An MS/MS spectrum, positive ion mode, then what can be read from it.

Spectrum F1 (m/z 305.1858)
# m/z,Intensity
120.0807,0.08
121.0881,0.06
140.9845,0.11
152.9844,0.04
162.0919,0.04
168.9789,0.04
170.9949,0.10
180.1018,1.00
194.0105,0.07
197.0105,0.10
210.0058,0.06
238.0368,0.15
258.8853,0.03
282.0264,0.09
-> Tentative composition C17H25N2O3+. May be an in-source fragment. (p = 0.75). RT = 314 s.
Assigned peaks: 180.1018 C10H14NO2+ loss of C7H11NO; 162.0919 C10H12NO+ loss of C7H13NO2; 120.0807 C8H10N+ loss of C9H15NO3

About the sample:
Species: Mus musculus
Instrument: Q Exactive
Run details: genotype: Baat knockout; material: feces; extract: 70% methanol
Study: BAAT knockout mouse metabolome
MassIVE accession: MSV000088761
